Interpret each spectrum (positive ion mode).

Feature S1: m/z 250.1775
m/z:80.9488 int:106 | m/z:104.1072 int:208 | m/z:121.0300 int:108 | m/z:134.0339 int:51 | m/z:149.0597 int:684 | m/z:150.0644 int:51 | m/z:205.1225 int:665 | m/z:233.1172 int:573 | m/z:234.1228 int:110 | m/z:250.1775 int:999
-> Ion formula C13H25NNaO2+; adduct and structure open. This ion alone may not settle the call. Some main peaks are unassigned, so the spectrum may be mixed. RT 4.0 min.

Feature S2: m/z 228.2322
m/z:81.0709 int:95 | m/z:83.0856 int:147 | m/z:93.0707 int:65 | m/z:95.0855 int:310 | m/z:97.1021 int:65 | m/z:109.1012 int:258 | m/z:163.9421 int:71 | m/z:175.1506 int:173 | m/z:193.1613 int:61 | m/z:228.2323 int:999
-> Ion formula probably C14H30NO+. RT 4.0 min.
Peak assignments: 81.0709 C6H9+; 83.0856 C6H11+; 93.0707 C7H9+; 95.0855 C7H11+; 97.1021 C7H13+; 109.1012 C8H13+; 228.2323 C14H30NO+ precursor

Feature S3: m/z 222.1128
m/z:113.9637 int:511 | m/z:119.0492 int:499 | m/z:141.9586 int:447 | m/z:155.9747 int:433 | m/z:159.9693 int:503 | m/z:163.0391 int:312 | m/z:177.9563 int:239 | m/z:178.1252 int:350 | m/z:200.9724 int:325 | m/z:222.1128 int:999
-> Ion formula probably C12H16NO3+. This scan alone may not settle the call. Some main peaks are unassigned, so the spectrum may be mixed. RT 4.0 min.

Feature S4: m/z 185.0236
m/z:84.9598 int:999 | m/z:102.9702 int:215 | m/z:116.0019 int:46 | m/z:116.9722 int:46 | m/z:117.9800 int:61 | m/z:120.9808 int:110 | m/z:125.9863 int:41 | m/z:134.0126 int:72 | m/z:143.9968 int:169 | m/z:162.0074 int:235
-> Reads as calcium adduct ion (CaC5H9N2O3+). RT 4.0 min.

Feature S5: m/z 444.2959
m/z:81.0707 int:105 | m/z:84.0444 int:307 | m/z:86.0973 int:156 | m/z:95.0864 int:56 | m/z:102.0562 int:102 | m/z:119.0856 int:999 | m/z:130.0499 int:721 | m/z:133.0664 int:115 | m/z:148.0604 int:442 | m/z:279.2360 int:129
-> Tentatively 2-(17-carboxyheptadecanoylamino)pentanedioic acid, O=C(O)CCCCCCCCCCCCCCCCC(=O)NC(CCC(=O)O)C(=O)O or a related isomer (C23H41NO7, [M+H]+). Likely class: Carboxylic acids and derivatives. This scan alone may not settle the call. RT 4.0 min.
Peak assignments: 81.0707 C6H9+; 84.0444 C4H6NO+; 86.0973 C5H12N+; 95.0864 C7H11+; 119.0856 C9H11+; 130.0499 C5H8NO3+; 148.0604 C5H10NO4+
Chance of each structure for C23H41NO7 [M+H]+: 0.11 2-(17-carboxyheptadecanoylamino)pentanedioic acid, O=C(O)CCCCCCCCCCCCCCCCC(=O)NC(CCC(=O)O)C(=O)O; 0.04 O=C(O)CCC(NC(=O)CCCCCCCC1OC1CCCCCCCCO)C(=O)O (in silico); 0.85 other

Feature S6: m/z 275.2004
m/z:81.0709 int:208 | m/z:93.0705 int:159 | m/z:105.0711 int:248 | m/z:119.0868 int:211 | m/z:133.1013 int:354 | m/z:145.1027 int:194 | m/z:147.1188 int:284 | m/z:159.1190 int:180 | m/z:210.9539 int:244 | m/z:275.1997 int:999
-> Ion formula C18H27O2+; adduct and structure open. This scan alone may not settle the call. RT 4.0 min.

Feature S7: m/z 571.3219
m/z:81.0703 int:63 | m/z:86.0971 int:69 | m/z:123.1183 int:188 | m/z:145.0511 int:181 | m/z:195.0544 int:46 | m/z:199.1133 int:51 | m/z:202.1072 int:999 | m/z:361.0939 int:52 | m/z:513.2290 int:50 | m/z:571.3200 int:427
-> By mass alone: 86.0971 C5H12N+, 81.0703 C6H9+. RT 4.0 min.

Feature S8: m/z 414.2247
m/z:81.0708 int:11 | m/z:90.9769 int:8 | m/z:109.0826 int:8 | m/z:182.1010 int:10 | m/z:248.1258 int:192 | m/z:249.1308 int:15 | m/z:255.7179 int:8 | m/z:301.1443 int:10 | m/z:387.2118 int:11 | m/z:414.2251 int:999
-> Ion formula probably C22H33NNaO5+. RT 4.0 min.
Peak assignments: 81.0708 C6H9+; 248.1258 C12H19NNaO3+; 301.1443 C18H21O4+; 387.2118 C21H32NaO5+; 414.2251 C22H33NNaO5+ precursor
Chance of each structure for C22H33NO5 [M+Na]+: 0.18 O=C(CC1CCC2(CC1)OOC1(O2)C2CC3CC(C2)CC1C3)N1CCOCC1; 0.11 O=C(CC1CCCC2(C1)OOC1(O2)C2CC3CC(C2)CC1C3)N1CCOCC1; 0.71 other

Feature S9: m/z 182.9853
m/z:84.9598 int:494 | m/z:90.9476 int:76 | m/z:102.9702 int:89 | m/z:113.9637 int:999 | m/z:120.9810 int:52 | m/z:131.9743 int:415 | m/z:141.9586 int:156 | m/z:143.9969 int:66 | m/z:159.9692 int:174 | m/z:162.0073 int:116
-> Reads as inorganic or metal-containing ion. RT 4.0 min.

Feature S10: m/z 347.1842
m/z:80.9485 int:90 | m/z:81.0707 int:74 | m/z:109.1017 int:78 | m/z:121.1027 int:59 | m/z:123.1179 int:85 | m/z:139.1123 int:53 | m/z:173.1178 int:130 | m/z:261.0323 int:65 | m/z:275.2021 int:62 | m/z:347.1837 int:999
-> Ion formula probably C20H27O5+. RT 4.0 min.
Peak assignments: 81.0707 C6H9+; 109.1017 C8H13+; 123.1179 C9H15+; 139.1123 C9H15O+; 173.1178 C9H17O3+; 275.2021 C18H27O2+; 347.1837 C20H27O5+ precursor

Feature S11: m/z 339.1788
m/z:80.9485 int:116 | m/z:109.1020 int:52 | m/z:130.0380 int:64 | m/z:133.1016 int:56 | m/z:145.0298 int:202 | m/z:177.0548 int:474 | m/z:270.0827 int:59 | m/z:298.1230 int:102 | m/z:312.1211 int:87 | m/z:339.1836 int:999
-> By mass alone: 133.1016 C10H13+, 109.1020 C8H13+. RT 4.0 min.

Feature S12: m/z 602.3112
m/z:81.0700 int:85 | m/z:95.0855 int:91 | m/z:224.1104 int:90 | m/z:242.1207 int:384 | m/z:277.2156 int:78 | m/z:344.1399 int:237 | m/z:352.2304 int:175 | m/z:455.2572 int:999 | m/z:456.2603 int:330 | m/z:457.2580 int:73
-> Ion formula probably C28H48N3O9S+. Likely class: Carboxylic acids and derivatives. This ion alone may not settle the call. RT 4.1 min.
Peak assignments: 81.0700 C6H9+; 95.0855 C7H11+; 224.1104 C12H18NOS+; 242.1207 C12H20NO2S+; 277.2156 C18H29O2+; 352.2304 C20H34NO2S+

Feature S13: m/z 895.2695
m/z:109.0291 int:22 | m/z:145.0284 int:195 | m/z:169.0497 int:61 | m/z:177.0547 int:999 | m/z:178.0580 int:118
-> Ion formula probably C44H47O20+. RT 4.1 min.
Peak assignments: 145.0284 C9H5O2+; 169.0497 C8H9O4+; 177.0547 C10H9O3+

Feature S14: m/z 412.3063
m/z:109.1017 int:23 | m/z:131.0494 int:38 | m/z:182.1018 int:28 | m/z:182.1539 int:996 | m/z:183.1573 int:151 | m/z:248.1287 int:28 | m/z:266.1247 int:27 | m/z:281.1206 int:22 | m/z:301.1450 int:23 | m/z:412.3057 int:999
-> Tentative formulas, best first: C23H42NO5+, score 0.52. RT 4.1 min.

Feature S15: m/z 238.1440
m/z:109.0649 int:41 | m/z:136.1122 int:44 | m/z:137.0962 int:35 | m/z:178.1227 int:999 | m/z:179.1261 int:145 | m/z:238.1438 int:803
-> C13H20NO3+; most likely C13H19NO3 as [M+H]+. No structure assigned. RT 4.1 min.
Peak assignments: 109.0649 C7H9O+; 136.1122 C9H14N+; 178.1227 C11H16NO+; 238.1438 C13H20NO3+ precursor

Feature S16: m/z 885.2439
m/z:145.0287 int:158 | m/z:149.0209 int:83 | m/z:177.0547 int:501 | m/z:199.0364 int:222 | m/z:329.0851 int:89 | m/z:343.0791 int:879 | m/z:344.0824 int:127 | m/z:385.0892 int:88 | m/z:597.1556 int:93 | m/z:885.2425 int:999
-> Tentatively COc1cc(C=CC(=O)OCC2OC(COC(C)=O)(OC3OC(COC(C)=O)C(O)C(OC(C)=O)C3OC(C)=O)C(OC(=O)C=Cc3ccc(O)c(OC)c3)C2O)ccc1O or a related isomer (C40H46O21, [M+Na]+). Likely class: Carboxylic acids and derivatives. RT 4.1 min.
Peak assignments: 145.0287 C9H5O2+; 149.0209 C6H6NaO3+; 177.0547 C10H9O3+; 199.0364 C10H8NaO3+; 597.1556 C28H30NaO13+; 885.2425 C40H46NaO21+ precursor
Chance of each structure for C40H46O21 [M+Na]+: 0.30 COc1cc(C=CC(=O)OCC2OC(COC(C)=O)(OC3OC(COC(C)=O)C(OC(C)=O)C(O)C3OC(C)=O)C(OC(=O)C=Cc3ccc(O)c(OC)c3)C2O)ccc1O; 0.19 COc1cc(C=CC(=O)OCC2OC(COC(C)=O)(OC3OC(COC(C)=O)C(O)C(OC(C)=O)C3OC(C)=O)C(OC(=O)C=Cc3ccc(O)c(OC)c3)C2O)ccc1O; 0.12 COc1cc(C=CC(=O)OCC2OC(COC(C)=O)(OC3OC(COC(C)=O)C(OC(C)=O)C(OC(C)=O)C3O)C(OC(=O)C=Cc3ccc(O)c(OC)c3)C2O)ccc1O; 0.06 COc1cc(C=CC(=O)OCC2OC(CO)(OC3OC(COC(C)=O)C(OC(C)=O)C(OC(C)=O)C3OC(C)=O)C(OC(=O)C=Cc3ccc(O)c(OC)c3)C2O)ccc1O; 0.33 other

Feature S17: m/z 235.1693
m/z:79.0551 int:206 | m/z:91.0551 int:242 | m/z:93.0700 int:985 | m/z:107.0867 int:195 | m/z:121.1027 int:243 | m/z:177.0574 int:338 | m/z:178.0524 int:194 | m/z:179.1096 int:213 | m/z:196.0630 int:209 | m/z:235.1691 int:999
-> C15H23O2+; most likely C15H22O2 as [M+H]+. No structure assigned. RT 4.1 min.
Peak assignments: 79.0551 C6H7+; 91.0551 C7H7+; 93.0700 C7H9+; 107.0867 C8H11+; 235.1691 C15H23O2+ precursor
Chance of each structure for C15H22O2 [M+H]+: 0.05 C=C(C)C(=O)OCCC1=CCC2CC1C2(C)C; 0.04 CC1(C)C2CC=C(COC(=O)C3CCC3)C1C2; 0.03 CC(=CCCC1(C)C2CC3C(C2)C31C)C(=O)O; 0.88 other

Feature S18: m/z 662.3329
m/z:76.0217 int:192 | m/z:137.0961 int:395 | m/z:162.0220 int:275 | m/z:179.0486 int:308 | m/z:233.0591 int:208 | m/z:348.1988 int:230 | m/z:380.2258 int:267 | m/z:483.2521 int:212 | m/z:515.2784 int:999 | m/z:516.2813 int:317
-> Ion formula probably C30H52N3O11S+. RT 4.1 min.
Peak assignments: 76.0217 C2H6NS+; 137.0961 C9H13O+; 162.0220 C5H8NO3S+; 348.1988 C20H30NO2S+

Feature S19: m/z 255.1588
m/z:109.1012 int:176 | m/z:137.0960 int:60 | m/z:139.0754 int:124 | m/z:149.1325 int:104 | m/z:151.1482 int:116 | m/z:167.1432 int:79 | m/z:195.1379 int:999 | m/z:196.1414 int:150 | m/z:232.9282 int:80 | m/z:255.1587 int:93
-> C14H23O4+; most likely C14H22O4 as [M+H]+. No structure assigned. RT 4.1 min.
Peak assignments: 109.1012 C8H13+; 137.0960 C9H13O+; 139.0754 C8H11O2+; 149.1325 C11H17+; 151.1482 C11H19+; 167.1432 C11H19O+; 195.1379 C12H19O2+; 255.1587 C14H23O4+ precursor

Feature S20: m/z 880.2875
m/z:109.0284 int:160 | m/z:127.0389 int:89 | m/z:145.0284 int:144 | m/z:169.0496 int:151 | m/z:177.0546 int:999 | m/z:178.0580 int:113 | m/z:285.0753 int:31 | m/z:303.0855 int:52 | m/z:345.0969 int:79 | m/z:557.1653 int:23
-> Tentatively COc1cc(C=CC(=O)OCC2OC(COC(C)=O)(OC3OC(COC(C)=O)C(O)C(OC(C)=O)C3OC(C)=O)C(OC(=O)C=Cc3ccc(O)c(OC)c3)C2O)ccc1O or a related isomer (C40H46O21, [M+NH4]+). Likely class: Carboxylic acids and derivatives. RT 4.2 min.
Peak assignments: 109.0284 C6H5O2+; 127.0389 C6H7O3+; 145.0284 C9H5O2+; 169.0496 C8H9O4+; 177.0546 C10H9O3+; 303.0855 C16H15O6+; 345.0969 C18H17O7+
Chance of each structure for C40H46O21 [M+NH4]+: 0.30 COc1cc(C=CC(=O)OCC2OC(COC(C)=O)(OC3OC(COC(C)=O)C(OC(C)=O)C(O)C3OC(C)=O)C(OC(=O)C=Cc3ccc(O)c(OC)c3)C2O)ccc1O; 0.19 COc1cc(C=CC(=O)OCC2OC(COC(C)=O)(OC3OC(COC(C)=O)C(O)C(OC(C)=O)C3OC(C)=O)C(OC(=O)C=Cc3ccc(O)c(OC)c3)C2O)ccc1O; 0.09 COc1cc(C=CC(=O)OCC2OC(COC(C)=O)(OC3OC(COC(C)=O)C(OC(C)=O)C(OC(C)=O)C3O)C(OC(=O)C=Cc3ccc(O)c(OC)c3)C2O)ccc1O; 0.42 other

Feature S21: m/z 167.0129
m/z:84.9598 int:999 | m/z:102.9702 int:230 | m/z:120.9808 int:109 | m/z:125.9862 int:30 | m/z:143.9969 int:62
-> Reads as inorganic or metal-containing ion. RT 4.2 min.

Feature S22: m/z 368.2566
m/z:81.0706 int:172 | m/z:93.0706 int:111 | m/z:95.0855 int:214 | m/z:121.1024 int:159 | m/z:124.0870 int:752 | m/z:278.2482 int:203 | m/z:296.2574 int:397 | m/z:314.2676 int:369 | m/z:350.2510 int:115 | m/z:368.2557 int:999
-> By mass alone: 95.0855 C7H11+, 93.0706 C7H9+, 81.0706 C6H9+. RT 4.2 min.

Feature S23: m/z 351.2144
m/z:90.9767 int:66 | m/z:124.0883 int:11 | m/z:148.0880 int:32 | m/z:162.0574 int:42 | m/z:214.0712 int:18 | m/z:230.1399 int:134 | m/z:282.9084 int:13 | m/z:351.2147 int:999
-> Ion formula C20H31O5+; adduct and structure open. This scan alone may not settle the call. RT 4.2 min.

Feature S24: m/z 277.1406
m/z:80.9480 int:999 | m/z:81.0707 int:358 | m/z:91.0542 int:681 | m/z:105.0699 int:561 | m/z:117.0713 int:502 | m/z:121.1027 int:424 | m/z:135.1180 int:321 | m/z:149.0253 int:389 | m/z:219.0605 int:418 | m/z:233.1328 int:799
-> By mass alone: 105.0699 C8H9+, 91.0542 C7H7+, 81.0707 C6H9+. RT 4.2 min.

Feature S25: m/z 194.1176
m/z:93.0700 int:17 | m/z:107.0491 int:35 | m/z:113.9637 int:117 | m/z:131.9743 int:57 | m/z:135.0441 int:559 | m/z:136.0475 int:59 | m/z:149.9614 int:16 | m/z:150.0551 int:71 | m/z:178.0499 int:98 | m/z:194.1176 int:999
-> C11H16NO2+; most likely C11H15NO2 as [M+H]+. No structure assigned. RT 4.2 min.
Peak assignments: 107.0491 C7H7O+; 135.0441 C8H7O2+; 150.0551 C8H8NO2+; 194.1176 C11H16NO2+ precursor

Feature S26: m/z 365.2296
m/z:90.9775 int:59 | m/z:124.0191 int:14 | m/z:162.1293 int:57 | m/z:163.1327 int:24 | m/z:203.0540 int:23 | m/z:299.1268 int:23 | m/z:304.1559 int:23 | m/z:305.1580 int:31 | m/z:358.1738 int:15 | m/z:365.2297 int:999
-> Ion formula probably C21H33O5+. This scan alone may not settle the call. RT 4.2 min.

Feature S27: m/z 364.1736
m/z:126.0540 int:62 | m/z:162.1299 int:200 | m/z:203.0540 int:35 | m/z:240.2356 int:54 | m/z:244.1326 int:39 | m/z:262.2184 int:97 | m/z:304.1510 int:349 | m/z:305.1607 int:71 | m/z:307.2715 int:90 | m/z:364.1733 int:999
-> Ion formula probably C17H27NNaO6+. This scan alone may not settle the call. RT 4.2 min.
Peak assignments: 126.0540 C6H8NO2+; 304.1510 C15H23NNaO4+; 364.1733 C17H27NNaO6+ precursor

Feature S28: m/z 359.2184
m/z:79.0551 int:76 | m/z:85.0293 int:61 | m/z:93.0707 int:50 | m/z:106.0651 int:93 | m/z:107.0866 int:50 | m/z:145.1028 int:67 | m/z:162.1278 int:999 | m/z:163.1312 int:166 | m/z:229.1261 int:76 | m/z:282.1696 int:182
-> Ion formula probably C20H32NaO4+. This ion alone may not settle the call. Some main peaks are unassigned, so the spectrum may be mixed. RT 4.2 min.

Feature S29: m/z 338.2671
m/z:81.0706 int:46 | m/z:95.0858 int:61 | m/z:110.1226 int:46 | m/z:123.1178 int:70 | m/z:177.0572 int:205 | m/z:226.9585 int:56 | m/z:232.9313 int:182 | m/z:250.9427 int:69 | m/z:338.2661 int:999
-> By mass alone: 123.1178 C9H15+, 95.0858 C7H11+, 81.0706 C6H9+. RT 4.3 min.

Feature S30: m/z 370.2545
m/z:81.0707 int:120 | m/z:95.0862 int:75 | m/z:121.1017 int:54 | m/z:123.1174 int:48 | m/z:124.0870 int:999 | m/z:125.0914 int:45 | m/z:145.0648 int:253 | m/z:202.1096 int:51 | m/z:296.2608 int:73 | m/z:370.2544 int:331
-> By mass alone: 121.1017 C9H13+, 95.0862 C7H11+, 81.0707 C6H9+. RT 4.3 min.

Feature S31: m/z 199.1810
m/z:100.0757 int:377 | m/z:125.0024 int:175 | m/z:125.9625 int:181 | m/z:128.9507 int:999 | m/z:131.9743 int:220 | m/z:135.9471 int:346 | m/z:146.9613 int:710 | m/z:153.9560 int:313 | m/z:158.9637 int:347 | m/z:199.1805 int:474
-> Ion formula probably C11H23N2O+. This spectrum alone may not be enough to confirm it. Some main peaks are unassigned, so the spectrum may be mixed. RT 4.3 min.

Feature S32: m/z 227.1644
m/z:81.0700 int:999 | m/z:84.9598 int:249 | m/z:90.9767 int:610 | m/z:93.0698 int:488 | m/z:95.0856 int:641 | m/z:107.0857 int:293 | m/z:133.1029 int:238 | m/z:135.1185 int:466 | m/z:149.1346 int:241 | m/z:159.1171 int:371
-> C13H23O3+; most likely C13H22O3 as [M+H]+. No structure assigned. This scan alone may not settle the call. RT 4.3 min.
Peak assignments: 81.0700 C6H9+; 93.0698 C7H9+; 95.0856 C7H11+; 107.0857 C8H11+; 159.1171 C12H15+

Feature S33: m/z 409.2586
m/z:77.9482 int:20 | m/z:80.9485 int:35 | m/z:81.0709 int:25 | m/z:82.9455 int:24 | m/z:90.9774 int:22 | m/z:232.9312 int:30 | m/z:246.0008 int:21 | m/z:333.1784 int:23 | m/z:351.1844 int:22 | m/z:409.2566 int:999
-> Ion formula probably C23H37O6+. This scan alone may not settle the call. RT 4.3 min.

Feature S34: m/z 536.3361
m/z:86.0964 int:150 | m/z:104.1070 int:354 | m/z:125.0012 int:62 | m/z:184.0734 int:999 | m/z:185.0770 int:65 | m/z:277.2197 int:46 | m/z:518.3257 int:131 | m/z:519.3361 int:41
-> Tentatively the lipid LPC 18:2;O (C26H50NO8P, [M+H]+). RT 4.3 min.
Peak assignments: 86.0964 C5H12N+; 104.1070 C5H14NO+; 184.0734 C5H15NO4P+; 518.3257 C26H49NO7P+

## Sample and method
Species: Zea mays with Bacillus subtilis
Instrument: Q-Exactive
Preparation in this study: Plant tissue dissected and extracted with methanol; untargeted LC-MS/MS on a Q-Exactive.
Sample metadata: treatment: Bacillus subtilis inoculation; material: corn plant tissue; extract: methanol
Study: Corn-Bacillus Interaction V
Keywords: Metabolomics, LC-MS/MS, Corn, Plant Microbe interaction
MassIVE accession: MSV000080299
